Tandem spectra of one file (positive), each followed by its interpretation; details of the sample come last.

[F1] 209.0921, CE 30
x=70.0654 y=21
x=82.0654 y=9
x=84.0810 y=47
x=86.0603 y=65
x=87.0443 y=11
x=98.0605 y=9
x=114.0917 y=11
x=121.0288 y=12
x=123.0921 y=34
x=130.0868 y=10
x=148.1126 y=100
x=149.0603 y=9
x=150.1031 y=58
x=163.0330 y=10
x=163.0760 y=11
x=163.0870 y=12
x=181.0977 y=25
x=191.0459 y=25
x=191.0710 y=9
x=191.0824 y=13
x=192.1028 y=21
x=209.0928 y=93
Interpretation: C10H13N2O3+; most likely C10H12N2O3 as [M+H]+. No structure assigned.
Peaks: 70.0654 C4H8N+ | 82.0654 C5H8N+ | 84.0810 C5H10N+ | 86.0603 C4H8NO+ | 87.0443 C4H7O2+ | 98.0605 C5H8NO+ | 121.0288 C7H5O2+ (loss of C3H8N2O) | 123.0921 C7H11N2+ (loss of C3H2O3) | 149.0603 C9H9O2+ (loss of CH4N2O) | 163.0870 C9H11N2O+ (loss of CH2O2) | 181.0977 C9H13N2O2+ (loss of CO) | 191.0824 C10H11N2O2+ (loss of H2O) | 209.0928 C10H13N2O3+ (precursor)

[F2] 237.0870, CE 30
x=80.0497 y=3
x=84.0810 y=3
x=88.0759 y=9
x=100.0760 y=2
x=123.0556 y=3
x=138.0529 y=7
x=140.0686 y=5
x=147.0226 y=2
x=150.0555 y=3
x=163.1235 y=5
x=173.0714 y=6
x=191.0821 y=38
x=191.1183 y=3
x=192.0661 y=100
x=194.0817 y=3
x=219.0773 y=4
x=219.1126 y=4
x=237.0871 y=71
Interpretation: Tentative composition C11H13N2O4+. A better scan would help confirm this.
Peaks: 173.0714 C10H9N2O+ (loss of CH2O2 + H2O) | 191.0821 C10H11N2O2+ (loss of CH2O2) | 192.0661 C10H10NO3+ (loss of CH3NO) | 237.0871 C11H13N2O4+ (precursor)

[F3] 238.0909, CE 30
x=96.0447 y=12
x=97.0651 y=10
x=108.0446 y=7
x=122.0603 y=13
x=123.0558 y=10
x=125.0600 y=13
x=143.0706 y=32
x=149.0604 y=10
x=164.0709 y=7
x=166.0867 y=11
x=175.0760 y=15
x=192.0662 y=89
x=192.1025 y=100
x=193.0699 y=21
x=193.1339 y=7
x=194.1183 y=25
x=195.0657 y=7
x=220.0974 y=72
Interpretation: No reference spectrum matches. No formula scored well. By mass alone: 125.0600 C7H9O2+, 122.0603 C7H8NO+, 108.0446 C6H6NO+, 97.0651 C6H9O+, 96.0447 C5H6NO+.

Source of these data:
Acquired on: Thermo Orbitrap Exploris 480
Material: feces
Extract: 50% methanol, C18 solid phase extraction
Clinical group: healthy control
Run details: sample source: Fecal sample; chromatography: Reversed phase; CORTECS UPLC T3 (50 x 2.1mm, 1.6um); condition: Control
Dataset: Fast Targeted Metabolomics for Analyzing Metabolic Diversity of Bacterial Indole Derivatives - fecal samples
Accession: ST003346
